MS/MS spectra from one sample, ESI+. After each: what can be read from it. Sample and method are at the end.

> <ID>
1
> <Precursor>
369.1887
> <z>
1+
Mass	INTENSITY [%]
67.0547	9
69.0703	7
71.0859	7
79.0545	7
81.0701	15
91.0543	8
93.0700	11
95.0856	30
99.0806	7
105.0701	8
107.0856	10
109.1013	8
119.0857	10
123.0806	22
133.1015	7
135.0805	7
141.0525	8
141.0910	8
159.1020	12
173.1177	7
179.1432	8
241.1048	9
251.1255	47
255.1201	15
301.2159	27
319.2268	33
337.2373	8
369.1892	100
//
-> Likely formula C17H30O7 ([M+Na]+, ion C17H30NaO7+). This scan alone may not settle the call. Estimated probability 0.82. Retention time: 3.7 min.
Annotated peaks: 67.0547 = C5H7+ | 69.0703 = C5H9+ | 71.0859 = C5H11+ | 79.0545 = C6H7+ | 81.0701 = C6H9+ | 91.0543 = C7H7+ | 93.0700 = C7H9+ | 95.0856 = C7H11+ | 99.0806 = C6H11O+ | 105.0701 = C8H9+ | 107.0856 = C8H11+ | 109.1013 = C8H13+ | 119.0857 = C9H11+ | 123.0806 = C8H11O+ | 133.1015 = C10H13+ | 135.0805 = C9H11O+ | 141.0525 = C5H10NaO3+ | 141.0910 = C8H13O2+ | 159.1020 = C8H15O3+ | 173.1177 = C9H17O3+ (C8H13NaO4 lost) | 179.1432 = C12H19O+ (C5H11NaO6 lost) | 241.1048 = C10H18NaO5+ (C7H12O2 lost) | 251.1255 = C12H20NaO4+ (C5H10O3 lost) | 255.1201 = C11H20NaO5+ (C6H10O2 lost) | 369.1892 = precursor

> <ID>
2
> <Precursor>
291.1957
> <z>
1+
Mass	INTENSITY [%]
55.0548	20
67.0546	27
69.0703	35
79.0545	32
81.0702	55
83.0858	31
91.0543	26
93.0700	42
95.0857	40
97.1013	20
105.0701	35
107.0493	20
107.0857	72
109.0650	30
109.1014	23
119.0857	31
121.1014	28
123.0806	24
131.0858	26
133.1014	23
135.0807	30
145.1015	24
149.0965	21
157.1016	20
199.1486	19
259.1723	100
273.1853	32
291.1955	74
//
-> Composition C18H27O3+; not identified further. Estimated probability 1.00. Retention time: 3.9 min.
Annotated peaks: 55.0548 = C4H7+ | 67.0546 = C5H7+ | 69.0703 = C5H9+ | 79.0545 = C6H7+ | 81.0702 = C6H9+ | 83.0858 = C6H11+ | 91.0543 = C7H7+ | 93.0700 = C7H9+ (C11H18O3 lost) | 95.0857 = C7H11+ (C11H16O3 lost) | 97.1013 = C7H13+ (C11H14O3 lost) | 105.0701 = C8H9+ (C10H18O3 lost) | 107.0493 = C7H7O+ (C11H20O2 lost) | 107.0857 = C8H11+ (C10H16O3 lost) | 109.0650 = C7H9O+ (C11H18O2 lost) | 109.1014 = C8H13+ (C10H14O3 lost) | 119.0857 = C9H11+ (C9H16O3 lost) | 121.1014 = C9H13+ (C9H14O3 lost) | 123.0806 = C8H11O+ (C10H16O2 lost) | 131.0858 = C10H11+ (C8H16O3 lost) | 133.1014 = C10H13+ (C8H14O3 lost) | 135.0807 = C9H11O+ (C9H16O2 lost) | 145.1015 = C11H13+ (C7H14O3 lost) | 149.0965 = C10H13O+ (C8H14O2 lost) | 157.1016 = C12H13+ (C6H14O3 lost) | 199.1486 = C15H19+ (C3H8O3 lost) | 273.1853 = C18H25O2+ (H2O lost) | 291.1955 = precursor

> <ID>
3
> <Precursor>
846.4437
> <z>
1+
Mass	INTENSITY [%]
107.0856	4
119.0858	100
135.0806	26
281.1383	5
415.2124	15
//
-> Ion formula probably C48H64NO12+. Another ion of the same compound would help confirm this. Estimated probability 0.69. Retention time: 3.9 min.
Annotated peaks: 107.0856 = C8H11+ | 119.0858 = C9H11+ | 135.0806 = C9H11O+ | 281.1383 = C15H21O5+ | 415.2124 = C24H31O6+

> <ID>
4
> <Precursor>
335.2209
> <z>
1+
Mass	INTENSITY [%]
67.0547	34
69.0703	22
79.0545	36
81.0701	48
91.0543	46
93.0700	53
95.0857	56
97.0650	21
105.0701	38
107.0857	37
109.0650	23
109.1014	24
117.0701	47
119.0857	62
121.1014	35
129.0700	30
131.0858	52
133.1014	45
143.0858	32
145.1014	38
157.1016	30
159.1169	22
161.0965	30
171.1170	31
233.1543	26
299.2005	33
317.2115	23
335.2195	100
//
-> Ion formula probably C18H32NaO4+. Another ion of the same compound would help confirm this. Estimated probability 0.86. Retention time: 3.8 min.
Annotated peaks: 67.0547 = C5H7+ | 69.0703 = C5H9+ | 79.0545 = C6H7+ | 81.0701 = C6H9+ | 91.0543 = C7H7+ | 93.0700 = C7H9+ | 95.0857 = C7H11+ | 97.0650 = C6H9O+ | 105.0701 = C8H9+ | 107.0857 = C8H11+ | 109.0650 = C7H9O+ | 109.1014 = C8H13+ | 117.0701 = C9H9+ | 119.0857 = C9H11+ | 121.1014 = C9H13+ | 129.0700 = C10H9+ | 131.0858 = C10H11+ | 133.1014 = C10H13+ | 143.0858 = C11H11+ (C7H21NaO4 lost) | 145.1014 = C11H13+ (C7H19NaO4 lost) | 157.1016 = C12H13+ (C6H19NaO4 lost) | 159.1169 = C12H15+ (C6H17NaO4 lost) | 161.0965 = C11H13O+ (C7H19NaO3 lost) | 171.1170 = C13H15+ (C5H17NaO4 lost) | 233.1543 = C15H21O2+ (C3H11NaO2 lost) | 335.2195 = precursor

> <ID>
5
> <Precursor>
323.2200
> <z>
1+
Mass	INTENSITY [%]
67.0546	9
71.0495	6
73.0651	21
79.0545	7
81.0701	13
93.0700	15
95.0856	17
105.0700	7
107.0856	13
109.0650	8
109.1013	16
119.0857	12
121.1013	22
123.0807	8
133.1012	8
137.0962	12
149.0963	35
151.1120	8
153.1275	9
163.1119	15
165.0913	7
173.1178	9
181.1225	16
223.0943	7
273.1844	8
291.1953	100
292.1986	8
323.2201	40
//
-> Tentatively the lipid FA 18:4;O2 methyl ester (C19H30O4, [M+H]+). Estimated probability 0.54. Retention time: 3.6 min.
Annotated peaks: 67.0546 = C5H7+ | 71.0495 = C4H7O+ | 73.0651 = C4H9O+ | 79.0545 = C6H7+ | 81.0701 = C6H9+ | 93.0700 = C7H9+ | 95.0856 = C7H11+ | 105.0700 = C8H9+ | 107.0856 = C8H11+ | 109.0650 = C7H9O+ | 109.1013 = C8H13+ | 119.0857 = C9H11+ | 121.1013 = C9H13+ | 123.0807 = C8H11O+ | 133.1012 = C10H13+ (C9H18O4 lost) | 137.0962 = C9H13O+ (C10H18O3 lost) | 149.0963 = C10H13O+ (C9H18O3 lost) | 151.1120 = C10H15O+ (C9H16O3 lost) | 153.1275 = C10H17O+ (C9H14O3 lost) | 163.1119 = C11H15O+ (C8H16O3 lost) | 165.0913 = C10H13O2+ (C9H18O2 lost) | 173.1178 = C9H17O3+ (C10H14O lost) | 181.1225 = C11H17O2+ (C8H14O2 lost) | 273.1844 = C18H25O2+ (CH6O2 lost) | 291.1953 = C18H27O3+ (CH4O lost) | 323.2201 = precursor

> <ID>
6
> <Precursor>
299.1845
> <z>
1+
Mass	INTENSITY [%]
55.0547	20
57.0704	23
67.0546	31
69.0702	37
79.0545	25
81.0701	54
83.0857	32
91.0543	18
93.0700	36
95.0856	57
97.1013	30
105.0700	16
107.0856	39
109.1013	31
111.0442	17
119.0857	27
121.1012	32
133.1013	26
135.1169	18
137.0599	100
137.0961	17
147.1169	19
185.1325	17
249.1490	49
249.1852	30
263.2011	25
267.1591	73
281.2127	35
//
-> Likely formula C16H26O5 ([M+H]+, ion C16H27O5+). Estimated probability 0.81. Retention time: 3.6 min.
Annotated peaks: 55.0547 = C4H7+ | 57.0704 = C4H9+ | 67.0546 = C5H7+ | 69.0702 = C5H9+ | 79.0545 = C6H7+ | 81.0701 = C6H9+ | 83.0857 = C6H11+ | 91.0543 = C7H7+ | 93.0700 = C7H9+ | 95.0856 = C7H11+ | 97.1013 = C7H13+ | 105.0700 = C8H9+ (C8H18O5 lost) | 107.0856 = C8H11+ (C8H16O5 lost) | 109.1013 = C8H13+ (C8H14O5 lost) | 111.0442 = C6H7O2+ (C10H20O3 lost) | 119.0857 = C9H11+ (C7H16O5 lost) | 121.1012 = C9H13+ (C7H14O5 lost) | 133.1013 = C10H13+ (C6H14O5 lost) | 135.1169 = C10H15+ (C6H12O5 lost) | 137.0599 = C8H9O2+ (C8H18O3 lost) | 137.0961 = C9H13O+ (C7H14O4 lost) | 147.1169 = C11H15+ (C5H12O5 lost) | 185.1325 = C14H17+ (C2H10O5 lost) | 249.1490 = C15H21O3+ (CH6O2 lost) | 267.1591 = C15H23O4+ (CH4O lost)

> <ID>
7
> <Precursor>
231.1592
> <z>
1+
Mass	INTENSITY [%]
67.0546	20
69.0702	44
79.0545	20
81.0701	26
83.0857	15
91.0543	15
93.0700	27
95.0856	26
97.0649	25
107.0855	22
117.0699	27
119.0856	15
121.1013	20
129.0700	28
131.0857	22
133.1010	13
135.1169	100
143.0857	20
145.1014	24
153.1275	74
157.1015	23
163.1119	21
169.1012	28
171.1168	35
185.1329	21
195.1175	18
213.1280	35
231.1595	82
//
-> [M+H]+ of C12H22O4; a weak lead is 11-methoxy-11-oxoundecanoic acid, COC(=O)CCCCCCCCCC(=O)O or something close to it. Estimated probability 0.51. Retention time: 3.5 min.
Annotated peaks: 67.0546 = C5H7+ (C7H16O4 lost) | 69.0702 = C5H9+ (C7H14O4 lost) | 79.0545 = C6H7+ (C6H16O4 lost) | 81.0701 = C6H9+ (C6H14O4 lost) | 83.0857 = C6H11+ (C6H12O4 lost) | 91.0543 = C7H7+ (C5H16O4 lost) | 93.0700 = C7H9+ (C5H14O4 lost) | 95.0856 = C7H11+ (C5H12O4 lost) | 97.0649 = C6H9O+ (C6H14O3 lost) | 107.0855 = C8H11+ (C4H12O4 lost) | 117.0699 = C9H9+ (C3H14O4 lost) | 119.0856 = C9H11+ (C3H12O4 lost) | 121.1013 = C9H13+ (C3H10O4 lost) | 129.0700 = C10H9+ (C2H14O4 lost) | 131.0857 = C10H11+ (C2H12O4 lost) | 133.1010 = C10H13+ (C2H10O4 lost) | 135.1169 = C10H15+ (C2H8O4 lost) | 143.0857 = C11H11+ (CH12O4 lost) | 145.1014 = C11H13+ (CH10O4 lost) | 153.1275 = C10H17O+ (C2H6O3 lost) | 163.1119 = C11H15O+ (CH8O3 lost) | 231.1595 = precursor
Chance of each structure for C12H22O4 [M+H]+: 11-methoxy-11-oxoundecanoic acid, COC(=O)CCCCCCCCCC(=O)O 0.21 | Dodecanedioic acid, O=C(O)CCCCCCCCCCC(=O)O 0.13 | none of these 0.66

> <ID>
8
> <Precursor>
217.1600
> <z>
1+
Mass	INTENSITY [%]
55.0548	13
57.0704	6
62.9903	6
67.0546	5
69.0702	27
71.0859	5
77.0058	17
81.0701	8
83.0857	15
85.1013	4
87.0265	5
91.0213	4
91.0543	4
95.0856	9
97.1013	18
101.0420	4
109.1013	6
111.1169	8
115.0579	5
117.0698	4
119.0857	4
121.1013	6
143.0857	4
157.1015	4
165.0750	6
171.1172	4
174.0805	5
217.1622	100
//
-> Ion formula probably C12H25OS+. Estimated probability 0.79. Retention time: 3.7 min.
Annotated peaks: 55.0548 = C4H7+ (C8H18OS lost) | 57.0704 = C4H9+ (C8H16OS lost) | 62.9903 = CH3OS+ (C11H22 lost) | 67.0546 = C5H7+ (C7H18OS lost) | 69.0702 = C5H9+ (C7H16OS lost) | 71.0859 = C5H11+ (C7H14OS lost) | 77.0058 = C2H5OS+ (C10H20 lost) | 81.0701 = C6H9+ (C6H16OS lost) | 83.0857 = C6H11+ (C6H14OS lost) | 85.1013 = C6H13+ (C6H12OS lost) | 87.0265 = C4H7S+ (C8H18O lost) | 91.0213 = C3H7OS+ (C9H18 lost) | 95.0856 = C7H11+ (C5H14OS lost) | 97.1013 = C7H13+ (C5H12OS lost) | 101.0420 = C5H9S+ (C7H16O lost) | 109.1013 = C8H13+ (C4H12OS lost) | 111.1169 = C8H15+ (C4H10OS lost) | 115.0579 = C6H11S+ (C6H14O lost) | 121.1013 = C9H13+ (C3H12OS lost) | 217.1622 = precursor

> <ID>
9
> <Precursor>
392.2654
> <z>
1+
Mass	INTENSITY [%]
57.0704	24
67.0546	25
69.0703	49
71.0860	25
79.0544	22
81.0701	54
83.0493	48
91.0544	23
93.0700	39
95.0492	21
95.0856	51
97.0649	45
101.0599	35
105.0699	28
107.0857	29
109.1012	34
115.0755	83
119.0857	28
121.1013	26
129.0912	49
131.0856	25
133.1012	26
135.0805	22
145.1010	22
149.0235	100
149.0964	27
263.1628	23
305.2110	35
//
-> Likely formula C19H34O7 ([M+NH4]+, ion C19H38NO7+). Estimated probability 0.81. Retention time: 3.7 min.
Annotated peaks: 57.0704 = C4H9+ | 67.0546 = C5H7+ | 69.0703 = C5H9+ | 71.0860 = C5H11+ | 79.0544 = C6H7+ | 81.0701 = C6H9+ | 83.0493 = C5H7O+ | 91.0544 = C7H7+ | 93.0700 = C7H9+ | 95.0492 = C6H7O+ | 95.0856 = C7H11+ | 97.0649 = C6H9O+ | 101.0599 = C5H9O2+ | 105.0699 = C8H9+ | 107.0857 = C8H11+ | 109.1012 = C8H13+ | 115.0755 = C6H11O2+ | 119.0857 = C9H11+ | 121.1013 = C9H13+ | 129.0912 = C7H13O2+ | 131.0856 = C10H11+ | 133.1012 = C10H13+ | 135.0805 = C9H11O+ | 145.1010 = C11H13+ | 149.0235 = C8H5O3+ | 149.0964 = C10H13O+ | 263.1628 = C16H23O3+ (C3H15NO4 lost)

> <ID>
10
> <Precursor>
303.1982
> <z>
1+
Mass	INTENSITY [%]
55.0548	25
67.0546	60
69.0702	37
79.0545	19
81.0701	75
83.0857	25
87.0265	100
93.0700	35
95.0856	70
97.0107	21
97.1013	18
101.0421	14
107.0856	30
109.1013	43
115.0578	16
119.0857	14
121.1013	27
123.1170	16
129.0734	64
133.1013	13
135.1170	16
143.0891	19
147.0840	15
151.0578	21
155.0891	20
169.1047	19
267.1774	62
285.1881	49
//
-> Ion formula probably C19H27O3+. Estimated probability 0.72. Retention time: 3.9 min.
Annotated peaks: 55.0548 = C4H7+ | 67.0546 = C5H7+ | 69.0702 = C5H9+ | 79.0545 = C6H7+ | 81.0701 = C6H9+ | 83.0857 = C6H11+ | 93.0700 = C7H9+ | 95.0856 = C7H11+ | 97.1013 = C7H13+ | 107.0856 = C8H11+ (C11H16O3 lost) | 109.1013 = C8H13+ (C11H14O3 lost) | 119.0857 = C9H11+ (C10H16O3 lost) | 121.1013 = C9H13+ (C10H14O3 lost) | 123.1170 = C9H15+ (C10H12O3 lost) | 133.1013 = C10H13+ (C9H14O3 lost) | 135.1170 = C10H15+ (C9H12O3 lost)

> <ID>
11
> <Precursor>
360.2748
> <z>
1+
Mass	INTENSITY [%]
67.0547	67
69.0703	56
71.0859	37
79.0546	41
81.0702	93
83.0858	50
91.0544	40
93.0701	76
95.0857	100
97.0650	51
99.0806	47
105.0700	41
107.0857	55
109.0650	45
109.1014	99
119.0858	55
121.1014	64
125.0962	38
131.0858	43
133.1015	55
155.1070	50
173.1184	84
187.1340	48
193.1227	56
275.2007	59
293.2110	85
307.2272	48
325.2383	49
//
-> Tentatively the lipid FA 18:2;O3 methyl ester (C19H34O5, [M+NH4]+). Estimated probability 0.51. Retention time: 3.8 min.
Annotated peaks: 67.0547 = C5H7+ | 69.0703 = C5H9+ | 71.0859 = C5H11+ | 79.0546 = C6H7+ | 81.0702 = C6H9+ | 83.0858 = C6H11+ | 91.0544 = C7H7+ | 93.0701 = C7H9+ | 95.0857 = C7H11+ | 97.0650 = C6H9O+ | 99.0806 = C6H11O+ | 105.0700 = C8H9+ | 107.0857 = C8H11+ | 109.0650 = C7H9O+ | 109.1014 = C8H13+ | 119.0858 = C9H11+ | 121.1014 = C9H13+ | 125.0962 = C8H13O+ | 131.0858 = C10H11+ | 133.1015 = C10H13+ | 155.1070 = C9H15O2+ | 173.1184 = C9H17O3+ (C10H21NO2 lost) | 187.1340 = C10H19O3+ (C9H19NO2 lost) | 193.1227 = C12H17O2+ (C7H21NO3 lost) | 275.2007 = C18H27O2+ (CH11NO3 lost) | 293.2110 = C18H29O3+ (CH9NO2 lost) | 307.2272 = C19H31O3+ (2 H2O + NH3 lost) | 325.2383 = C19H33O4+ (H2O + NH3 lost)

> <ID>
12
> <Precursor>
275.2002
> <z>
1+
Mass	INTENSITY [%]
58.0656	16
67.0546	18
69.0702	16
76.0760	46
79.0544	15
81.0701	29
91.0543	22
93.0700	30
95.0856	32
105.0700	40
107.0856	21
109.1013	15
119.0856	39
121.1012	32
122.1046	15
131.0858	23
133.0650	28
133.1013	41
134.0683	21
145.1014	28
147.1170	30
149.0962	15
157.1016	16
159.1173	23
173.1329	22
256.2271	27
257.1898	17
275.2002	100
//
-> Composition C18H27O2+; not identified further. Estimated probability 1.00. Retention time: 3.7 min.
Annotated peaks: 67.0546 = C5H7+ | 69.0702 = C5H9+ | 79.0544 = C6H7+ (C12H20O2 lost) | 81.0701 = C6H9+ (C12H18O2 lost) | 91.0543 = C7H7+ (C11H20O2 lost) | 93.0700 = C7H9+ (C11H18O2 lost) | 95.0856 = C7H11+ (C11H16O2 lost) | 105.0700 = C8H9+ (C10H18O2 lost) | 107.0856 = C8H11+ (C10H16O2 lost) | 109.1013 = C8H13+ (C10H14O2 lost) | 119.0856 = C9H11+ (C9H16O2 lost) | 121.1012 = C9H13+ (C9H14O2 lost) | 131.0858 = C10H11+ (C8H16O2 lost) | 133.0650 = C9H9O+ (C9H18O lost) | 133.1013 = C10H13+ (C8H14O2 lost) | 145.1014 = C11H13+ (C7H14O2 lost) | 147.1170 = C11H15+ (C7H12O2 lost) | 149.0962 = C10H13O+ (C8H14O lost) | 157.1016 = C12H13+ (C6H14O2 lost) | 159.1173 = C12H15+ (C6H12O2 lost) | 173.1329 = C13H17+ (C5H10O2 lost) | 257.1898 = C18H25O+ (H2O lost) | 275.2002 = precursor

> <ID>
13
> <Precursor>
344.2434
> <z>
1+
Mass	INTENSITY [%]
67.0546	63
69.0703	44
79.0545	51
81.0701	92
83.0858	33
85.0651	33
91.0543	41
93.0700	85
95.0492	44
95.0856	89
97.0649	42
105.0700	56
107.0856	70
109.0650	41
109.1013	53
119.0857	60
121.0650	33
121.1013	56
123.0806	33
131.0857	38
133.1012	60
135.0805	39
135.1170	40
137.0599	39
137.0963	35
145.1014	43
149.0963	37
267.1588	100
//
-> Ion formula probably C18H34NO5+. Estimated probability 0.76. Retention time: 3.6 min.
Annotated peaks: 67.0546 = C5H7+ | 69.0703 = C5H9+ | 79.0545 = C6H7+ | 81.0701 = C6H9+ | 83.0858 = C6H11+ | 85.0651 = C5H9O+ | 91.0543 = C7H7+ | 93.0700 = C7H9+ | 95.0492 = C6H7O+ | 95.0856 = C7H11+ | 97.0649 = C6H9O+ | 105.0700 = C8H9+ | 107.0856 = C8H11+ | 109.0650 = C7H9O+ | 109.1013 = C8H13+ | 119.0857 = C9H11+ | 121.0650 = C8H9O+ | 121.1013 = C9H13+ | 123.0806 = C8H11O+ | 131.0857 = C10H11+ | 133.1012 = C10H13+ | 135.0805 = C9H11O+ | 135.1170 = C10H15+ | 137.0599 = C8H9O2+ | 137.0963 = C9H13O+ | 145.1014 = C11H13+ (C7H21NO5 lost) | 149.0963 = C10H13O+ (C8H21NO4 lost) | 267.1588 = C15H23O4+ (C3H11NO lost)

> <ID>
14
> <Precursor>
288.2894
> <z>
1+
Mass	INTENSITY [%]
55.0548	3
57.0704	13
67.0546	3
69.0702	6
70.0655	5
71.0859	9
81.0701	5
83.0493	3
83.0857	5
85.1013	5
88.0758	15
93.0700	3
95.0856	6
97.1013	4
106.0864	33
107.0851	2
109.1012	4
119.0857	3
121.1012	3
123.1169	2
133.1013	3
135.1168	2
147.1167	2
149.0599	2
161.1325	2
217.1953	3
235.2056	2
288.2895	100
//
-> Ion formula probably C17H38NO2+. Estimated probability 0.86. Retention time: 3.5 min.
Annotated peaks: 55.0548 = C4H7+ | 57.0704 = C4H9+ | 67.0546 = C5H7+ | 69.0702 = C5H9+ | 70.0655 = C4H8N+ | 71.0859 = C5H11+ | 81.0701 = C6H9+ | 83.0493 = C5H7O+ | 83.0857 = C6H11+ | 85.1013 = C6H13+ | 88.0758 = C4H10NO+ | 93.0700 = C7H9+ (C10H29NO2 lost) | 95.0856 = C7H11+ (C10H27NO2 lost) | 97.1013 = C7H13+ (C10H25NO2 lost) | 106.0864 = C4H12NO2+ (C13H26 lost) | 107.0851 = C8H11+ (C9H27NO2 lost) | 109.1012 = C8H13+ (C9H25NO2 lost) | 121.1012 = C9H13+ (C8H25NO2 lost) | 123.1169 = C9H15+ (C8H23NO2 lost) | 135.1168 = C10H15+ (C7H23NO2 lost) | 288.2895 = precursor
Chance of each structure for C17H34O2 [M+NH4]+: FA 17:0, CCCCCCCCCCCCCCCCC(=O)O 0.30 | Methyl hexadecanoate, CCCCCCCCCCCCCCCC(=O)OC 0.15 | none of these 0.55

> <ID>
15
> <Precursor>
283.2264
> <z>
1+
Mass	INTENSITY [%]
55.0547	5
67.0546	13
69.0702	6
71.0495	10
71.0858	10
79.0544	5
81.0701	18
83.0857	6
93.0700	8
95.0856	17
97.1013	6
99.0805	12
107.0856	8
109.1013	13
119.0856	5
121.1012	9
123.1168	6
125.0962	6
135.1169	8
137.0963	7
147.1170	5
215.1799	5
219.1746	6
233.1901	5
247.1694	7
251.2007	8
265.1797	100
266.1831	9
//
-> Composition C17H31O3+; not identified further. Much of the strong signal is not assigned to this ion. Retention time: 3.7 min.

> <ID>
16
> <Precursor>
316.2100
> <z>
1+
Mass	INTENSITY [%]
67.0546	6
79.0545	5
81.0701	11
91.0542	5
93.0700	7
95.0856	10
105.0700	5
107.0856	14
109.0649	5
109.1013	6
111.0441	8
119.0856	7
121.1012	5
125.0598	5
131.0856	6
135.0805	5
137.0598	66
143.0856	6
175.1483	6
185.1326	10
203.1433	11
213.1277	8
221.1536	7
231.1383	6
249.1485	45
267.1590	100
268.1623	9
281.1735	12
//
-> Ion formula probably C16H30NO5+. This scan alone may not settle the call. Estimated probability 0.74. Retention time: 3.6 min.
Annotated peaks: 67.0546 = C5H7+ | 79.0545 = C6H7+ | 81.0701 = C6H9+ | 91.0542 = C7H7+ | 93.0700 = C7H9+ | 95.0856 = C7H11+ | 105.0700 = C8H9+ | 107.0856 = C8H11+ | 109.0649 = C7H9O+ | 109.1013 = C8H13+ | 111.0441 = C6H7O2+ | 119.0856 = C9H11+ (C7H19NO5 lost) | 121.1012 = C9H13+ (C7H17NO5 lost) | 125.0598 = C7H9O2+ (C9H21NO3 lost) | 131.0856 = C10H11+ (C6H19NO5 lost) | 135.0805 = C9H11O+ (C7H19NO4 lost) | 137.0598 = C8H9O2+ (C8H21NO3 lost) | 143.0856 = C11H11+ (C5H19NO5 lost) | 175.1483 = C13H19+ (C3H11NO5 lost) | 185.1326 = C14H17+ (C2H13NO5 lost) | 203.1433 = C14H19O+ (C2H11NO4 lost) | 213.1277 = C15H17O+ (CH13NO4 lost) | 221.1536 = C14H21O2+ (C2H9NO3 lost) | 231.1383 = C15H19O2+ (CH11NO3 lost) | 249.1485 = C15H21O3+ (CH9NO2 lost) | 267.1590 = C15H23O4+ (CH7NO lost) | 281.1735 = C16H25O4+ (H2O + NH3 lost)

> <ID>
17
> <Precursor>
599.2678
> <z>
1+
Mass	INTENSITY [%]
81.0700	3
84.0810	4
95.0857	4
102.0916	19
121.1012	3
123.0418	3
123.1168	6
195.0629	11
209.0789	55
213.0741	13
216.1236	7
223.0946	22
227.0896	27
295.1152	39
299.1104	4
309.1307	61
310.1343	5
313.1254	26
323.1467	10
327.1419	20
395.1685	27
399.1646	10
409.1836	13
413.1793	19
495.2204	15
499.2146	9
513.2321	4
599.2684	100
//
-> Likely formula C27H44O13 ([M+Na]+, ion C27H44NaO13+). Estimated probability 0.89. Retention time: 3.8 min.
Annotated peaks: 81.0700 = C6H9+ | 95.0857 = C7H11+ | 121.1012 = C9H13+ | 123.0418 = C5H8NaO2+ | 123.1168 = C9H15+ | 195.0629 = C8H12NaO4+ | 209.0789 = C9H14NaO4+ | 213.0741 = C8H14NaO5+ | 223.0946 = C10H16NaO4+ | 227.0896 = C9H16NaO5+ | 295.1152 = C13H20NaO6+ | 299.1104 = C12H20NaO7+ | 309.1307 = C14H22NaO6+ | 313.1254 = C13H22NaO7+ | 323.1467 = C15H24NaO6+ | 327.1419 = C14H24NaO7+ | 499.2146 = C22H36NaO11+ (C5H8O2 lost) | 599.2684 = precursor

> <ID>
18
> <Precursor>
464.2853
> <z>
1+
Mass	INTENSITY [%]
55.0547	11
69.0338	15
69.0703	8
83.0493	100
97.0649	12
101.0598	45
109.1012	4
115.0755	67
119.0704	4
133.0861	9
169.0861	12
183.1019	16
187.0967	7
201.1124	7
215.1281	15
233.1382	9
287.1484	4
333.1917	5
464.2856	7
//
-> [M+NH4]+ of C22H38O9; a weak lead is CCCCC(O)CC(=O)OC(CCC)CC(=O)OC(CC)CC(=O)OC(C)CC(=O)O or something close to it. Estimated probability 0.51. Retention time: 3.7 min.
Annotated peaks: 55.0547 = C4H7+ | 69.0338 = C4H5O+ | 69.0703 = C5H9+ | 83.0493 = C5H7O+ | 97.0649 = C6H9O+ | 101.0598 = C5H9O2+ | 109.1012 = C8H13+ | 115.0755 = C6H11O2+ | 119.0704 = C5H11O3+ | 133.0861 = C6H13O3+ | 169.0861 = C9H13O3+ | 183.1019 = C10H15O3+ | 187.0967 = C9H15O4+ | 201.1124 = C10H17O4+ | 215.1281 = C11H19O4+ | 233.1382 = C11H21O5+ | 287.1484 = C14H23O6+ (C8H19NO3 lost) | 333.1917 = C16H29O7+ (C6H13NO2 lost) | 464.2856 = precursor

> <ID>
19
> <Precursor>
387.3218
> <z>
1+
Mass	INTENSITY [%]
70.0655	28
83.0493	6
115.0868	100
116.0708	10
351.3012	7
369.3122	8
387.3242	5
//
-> [M+H]+ of C21H42N2O4; a weak lead is 3-hydroxyhexadecanoyl ornithine, CCCCCCCCCCCCCC(O)CC(=O)NC(CCCN)C(=O)O or something close to it. Class: Carboxylic acids and derivatives. Estimated probability 0.55. Retention time: 3.7 min.
Annotated peaks: 70.0655 = C4H8N+ | 83.0493 = C5H7O+ | 115.0868 = C5H11N2O+ | 116.0708 = C5H10NO2+ | 351.3012 = C21H39N2O2+ (2 H2O lost) | 369.3122 = C21H41N2O3+ (H2O lost) | 387.3242 = precursor
Chance of each structure for C21H42N2O4 [M+H]+: 3-hydroxyhexadecanoyl ornithine, CCCCCCCCCCCCCC(O)CC(=O)NC(CCCN)C(=O)O 0.55 | none of these 0.45

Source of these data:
Source given for the study: environmental samples
Acquired on: Q Exactive
Preparation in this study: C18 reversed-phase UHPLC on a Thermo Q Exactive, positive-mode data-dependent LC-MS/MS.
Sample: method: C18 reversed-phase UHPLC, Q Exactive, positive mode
Study: EMP 500 Metabolomics
